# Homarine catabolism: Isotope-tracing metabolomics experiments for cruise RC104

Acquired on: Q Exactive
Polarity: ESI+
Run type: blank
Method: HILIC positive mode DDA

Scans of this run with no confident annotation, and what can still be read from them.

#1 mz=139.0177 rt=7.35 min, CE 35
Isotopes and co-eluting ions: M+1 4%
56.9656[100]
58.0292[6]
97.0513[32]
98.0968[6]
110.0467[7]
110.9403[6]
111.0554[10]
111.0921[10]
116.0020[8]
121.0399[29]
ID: Reads as calcium adduct ion (CaC4H7N2O+). A better scan would help confirm this.

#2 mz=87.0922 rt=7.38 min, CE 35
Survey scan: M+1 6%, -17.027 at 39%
53.0393[4]
58.0659[3]
70.0658[100] C4H8N+ (NH3 lost)
87.0922[26] C4H11N2+ precursor
ID: C4H11N2+; most likely C4H10N2 as [M+H]+. No structure assigned.

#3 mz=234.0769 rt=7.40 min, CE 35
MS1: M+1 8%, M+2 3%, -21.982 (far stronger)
57.0705[2]
112.0736[19] C4H11NNaO+
144.9929[76] C3H6NaO3S+ (C4H11NO lost)
160.0351[2]
163.0035[4] C3H8NaO4S+ (C4H9N lost)
178.1227[6]
186.0194[4]
187.8828[4]
210.8985[2]
234.0769[100] C7H17NNaO4S+ precursor
ID: Tentatively C[N+](C)(CCO)CCCS(=O)(=O)[O-] (C7H17NO4S, [M+Na]+). Likely class: Organic sulfonic acids and derivatives.
Candidates for C7H17NO4S [M+Na]+, with the chance of each: C[N+](C)(CCO)CCCS(=O)(=O)[O-], p=0.54; not listed, p=0.46

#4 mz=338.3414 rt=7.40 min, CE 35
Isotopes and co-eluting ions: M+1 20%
57.0707[17] C4H9+
69.0706[33] C5H9+
81.0705[14] C6H9+
83.0861[34] C6H11+
95.0860[16] C7H11+
97.1017[24] C7H13+
212.0951[34]
303.3042[16]
321.3152[25] C22H41O+ (NH3 lost)
338.3414[100] C22H44NO+ precursor
ID: Ion formula C22H44NO+; adduct and structure open.

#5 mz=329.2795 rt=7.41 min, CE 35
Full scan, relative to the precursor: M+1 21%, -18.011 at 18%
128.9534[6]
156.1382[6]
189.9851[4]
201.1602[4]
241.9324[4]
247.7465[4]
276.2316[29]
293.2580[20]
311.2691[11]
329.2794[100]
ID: Best ion formula, uncertain: C18H37N2O3+.

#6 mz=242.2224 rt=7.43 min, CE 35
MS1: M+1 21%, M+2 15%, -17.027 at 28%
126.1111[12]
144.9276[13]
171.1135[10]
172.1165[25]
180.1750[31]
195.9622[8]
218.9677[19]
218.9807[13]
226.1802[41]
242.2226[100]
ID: Not annotated.

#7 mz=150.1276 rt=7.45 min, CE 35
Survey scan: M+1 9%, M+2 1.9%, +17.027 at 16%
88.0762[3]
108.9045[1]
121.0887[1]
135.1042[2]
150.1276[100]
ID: Ion formula C10H16N+; adduct and structure open.

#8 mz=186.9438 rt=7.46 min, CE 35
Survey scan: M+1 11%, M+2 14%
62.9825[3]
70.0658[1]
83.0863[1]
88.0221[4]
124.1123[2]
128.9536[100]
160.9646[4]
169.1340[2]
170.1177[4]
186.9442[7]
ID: Likely inorganic or metal-containing ion.

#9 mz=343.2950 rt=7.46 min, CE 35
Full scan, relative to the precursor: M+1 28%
71.0863[2]
85.1021[2]
95.0859[2]
163.0751[3]
183.1744[3]
226.7745[3]
240.2320[100] C15H30NO+
240.9605[2]
282.8434[2]
339.6733[2]
ID: Ion formula C19H39N2O3+; adduct and structure open. Likely class: Carboxylic acids and derivatives.
Candidates, with the chance of each: Lauramidopropyl betaine, CCCCCCCCCCCC(=O)NCCC[N+](C)(C)CC(=O)[O-] as [M+H]+, p=0.30; acetyloxy-[3-(dodecanoylamino)propyl]-dimethylazanium, CCCCCCCCCCCC(=O)NCCC[N+](C)(C)OC(C)=O as [M]+, p=0.05; not listed, p=0.65

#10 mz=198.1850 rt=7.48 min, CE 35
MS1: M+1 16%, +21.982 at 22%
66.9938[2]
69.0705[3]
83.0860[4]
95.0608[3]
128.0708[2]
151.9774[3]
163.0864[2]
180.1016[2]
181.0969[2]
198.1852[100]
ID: Ion formula C12H24NO+; adduct and structure open.

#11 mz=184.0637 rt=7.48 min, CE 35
86.0969[6] C5H12N+ (H2O4S lost)
96.0813[9]
98.0968[12]
101.9505[6]
104.1073[94] C5H14NO+ (SO3 lost)
111.0558[8]
137.9709[9]
137.9978[12]
139.1235[7]
184.0639[100] C5H14NO4S+ precursor
ID: Tentatively choline sulfate, C[N+](C)(C)CCOS(=O)(=O)[O-] (C5H13NO4S, [M+H]+). Likely class: Organic sulfuric acids and derivatives. A better scan would help confirm this.
Candidates for C5H13NO4S [M+H]+, with the chance of each: choline sulfate, C[N+](C)(C)CCOS(=O)(=O)[O-], p=0.57; CCCNCCOS(=O)(=O)O (in silico), p=0.05; not listed, p=0.38

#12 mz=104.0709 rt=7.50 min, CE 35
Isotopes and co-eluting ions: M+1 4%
57.0342[27] C3H5O+ (CH5NO lost)
58.0659[11] C3H8N+ (CH2O2 lost)
80.9432[4]
86.0606[100] C4H8NO+ (H2O lost)
104.0710[86] C4H10NO2+ precursor
ID: [M+H]+ of C4H9NO2, probably 3-aminoisobutanoic acid, CC(CN)C(=O)O.
Candidates for C4H9NO2 [M+H]+, with the chance of each: 3-aminoisobutanoic acid, CC(CN)C(=O)O, p=0.80; not listed, p=0.20

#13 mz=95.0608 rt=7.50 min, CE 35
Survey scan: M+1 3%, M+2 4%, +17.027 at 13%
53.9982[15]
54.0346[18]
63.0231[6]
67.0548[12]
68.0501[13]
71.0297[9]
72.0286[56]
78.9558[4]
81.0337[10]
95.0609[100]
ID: Precursor loses HCN to 68.0501. Fragments with one fitting formula: 68.0501 C4H6N+, 67.0548 C5H7+, 63.0231 C5H3+.

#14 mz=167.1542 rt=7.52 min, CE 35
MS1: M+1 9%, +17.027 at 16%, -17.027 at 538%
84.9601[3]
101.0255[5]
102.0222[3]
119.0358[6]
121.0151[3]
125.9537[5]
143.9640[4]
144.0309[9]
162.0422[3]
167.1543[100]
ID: Ion formula C10H19N2+; adduct and structure open. A better scan would help confirm this.

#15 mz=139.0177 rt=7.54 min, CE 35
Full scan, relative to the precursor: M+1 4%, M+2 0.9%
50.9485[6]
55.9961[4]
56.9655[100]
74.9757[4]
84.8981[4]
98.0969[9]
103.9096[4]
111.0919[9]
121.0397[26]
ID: Likely inorganic or metal-containing ion.

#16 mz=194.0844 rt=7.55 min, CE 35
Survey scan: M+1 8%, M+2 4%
58.0659[6] C3H8N+
59.0499[3] C3H7O+
70.0657[1]
71.0737[7]
72.0815[67] C4H10N+
123.0112[21] C3H7O3S+ (C4H9N lost)
135.0442[18]
141.0216[4]
147.0804[15]
194.0845[100] C7H16NO3S+ precursor
ID: Best ion formula, uncertain: C7H16NO3S+.

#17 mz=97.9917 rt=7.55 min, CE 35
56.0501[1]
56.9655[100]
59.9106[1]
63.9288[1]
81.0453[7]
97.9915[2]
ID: Likely inorganic or metal-containing ion. A better scan would help confirm this.

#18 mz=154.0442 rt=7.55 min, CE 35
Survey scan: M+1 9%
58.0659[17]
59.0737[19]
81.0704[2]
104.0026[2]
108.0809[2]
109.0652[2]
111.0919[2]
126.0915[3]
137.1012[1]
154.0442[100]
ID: Fragments with one fitting formula: 109.0652 C7H9O+, 81.0704 C6H9+.

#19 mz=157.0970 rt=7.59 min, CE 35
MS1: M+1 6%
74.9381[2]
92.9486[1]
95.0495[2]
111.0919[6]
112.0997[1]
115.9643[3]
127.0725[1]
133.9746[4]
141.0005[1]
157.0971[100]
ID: C7H13N2O2+; most likely C7H12N2O2 as [M+H]+. No structure assigned.

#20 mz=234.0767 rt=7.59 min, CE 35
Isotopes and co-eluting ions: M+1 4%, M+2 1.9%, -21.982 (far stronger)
57.0706[2]
112.0735[15] C4H11NNaO+
128.9535[2]
144.9930[69] C3H6NaO3S+ (C4H11NO lost)
163.0037[3] C3H8NaO4S+ (C4H9N lost)
178.1229[8]
186.0194[3]
187.8825[3]
210.8988[3]
234.0769[100] C7H17NNaO4S+ precursor
ID: Tentatively C[N+](C)(CCO)CCCS(=O)(=O)[O-] (C7H17NO4S, [M+Na]+). Likely class: Organic sulfonic acids and derivatives.
Candidates for C7H17NO4S [M+Na]+, with the chance of each: C[N+](C)(CCO)CCCS(=O)(=O)[O-], p=0.54; not listed, p=0.46

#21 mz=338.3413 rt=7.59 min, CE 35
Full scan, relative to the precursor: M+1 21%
57.0706[18] C4H9+
69.0706[25] C5H9+
81.0705[14] C6H9+
83.0861[30] C6H11+
95.0860[15] C7H11+
97.1016[25] C7H13+
212.0948[15]
303.3041[13]
321.3150[23] C22H41O+ (NH3 lost)
338.3413[100] C22H44NO+ precursor
ID: C22H44NO+; most likely C22H43NO as [M+H]+. No structure assigned. Likely class: Fatty Acyls.

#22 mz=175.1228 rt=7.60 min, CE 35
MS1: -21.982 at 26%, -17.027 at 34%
57.0813[2]
87.0445[3]
89.1000[2]
119.0856[3] C9H11+ (C2H4N2 lost)
133.1011[4] C10H13+ (CH2N2 lost)
160.0994[4] C10H12N2+•
175.1229[100] C11H15N2+ precursor
ID: C11H15N2+; most likely C11H14N2 as [M+H]+. No structure assigned.
Candidates, with the chance of each: 2-but-1-en-2-yl-6-ethenylpyridin-3-amine, C=Cc1ccc(N)c(C(=C)CC)n1 as [M+H]+, p=0.09; 4,5,6,7-tetramethyl-2H-benzimidazole, Cc1c(C)c(C)c2c(c1C)=NCN=2 as [M+H]+, p=0.05; 1,2,3,6-tetramethylpyrrolo[1,2-a]pyrazin-2-ium, Cc1ccc2c(C)[n+](C)c(C)cn12 as [M]+, p=0.03; not listed, p=0.83

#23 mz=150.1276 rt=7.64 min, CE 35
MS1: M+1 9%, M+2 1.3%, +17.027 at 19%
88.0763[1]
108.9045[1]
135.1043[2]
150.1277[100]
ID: Ion formula C10H16N+; adduct and structure open.

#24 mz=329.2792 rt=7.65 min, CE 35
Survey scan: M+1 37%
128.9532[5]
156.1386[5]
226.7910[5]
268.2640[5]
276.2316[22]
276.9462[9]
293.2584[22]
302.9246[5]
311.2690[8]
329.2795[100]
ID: Best ion formula, uncertain: C18H37N2O3+.

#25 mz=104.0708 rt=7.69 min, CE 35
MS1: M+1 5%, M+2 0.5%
57.0342[26] C3H5O+ (CH5NO lost)
58.0658[11] C3H8N+ (CH2O2 lost)
86.0606[100] C4H8NO+ (H2O lost)
104.0709[82] C4H10NO2+ precursor
ID: [M+H]+ of C4H9NO2, probably 3-aminoisobutanoic acid, CC(CN)C(=O)O.
Candidates for C4H9NO2 [M+H]+, with the chance of each: 3-aminoisobutanoic acid, CC(CN)C(=O)O, p=0.80; not listed, p=0.20

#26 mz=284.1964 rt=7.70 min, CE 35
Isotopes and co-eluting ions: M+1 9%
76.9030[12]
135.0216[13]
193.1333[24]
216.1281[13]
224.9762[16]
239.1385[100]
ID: Best ion formula, uncertain: C14H26N3O3+. A better scan would help confirm this.

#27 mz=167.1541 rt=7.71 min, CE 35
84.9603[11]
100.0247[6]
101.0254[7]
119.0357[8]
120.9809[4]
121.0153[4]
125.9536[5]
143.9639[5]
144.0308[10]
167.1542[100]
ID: Ion formula C10H19N2+; adduct and structure open. A better scan would help confirm this. The spectrum may be mixed.

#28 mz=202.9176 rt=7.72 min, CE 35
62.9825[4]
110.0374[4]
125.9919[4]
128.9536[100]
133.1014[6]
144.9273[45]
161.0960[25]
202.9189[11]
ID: Unknown.

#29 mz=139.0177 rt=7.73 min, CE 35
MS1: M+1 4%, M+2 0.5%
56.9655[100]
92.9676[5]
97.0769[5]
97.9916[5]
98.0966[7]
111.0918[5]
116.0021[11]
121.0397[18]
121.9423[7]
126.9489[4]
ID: Reads as calcium adduct ion (CaC4H7N2O+). A better scan would help confirm this.

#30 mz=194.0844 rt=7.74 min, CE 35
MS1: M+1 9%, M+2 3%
58.0659[5] C3H8N+
59.0499[3] C3H7O+
70.0657[2]
71.0736[7]
72.0815[63] C4H10N+
123.0112[22] C3H7O3S+ (C4H9N lost)
135.0441[20]
141.0214[4]
147.0804[10]
194.0845[100] C7H16NO3S+ precursor
ID: Best ion formula, uncertain: C7H16NO3S+.
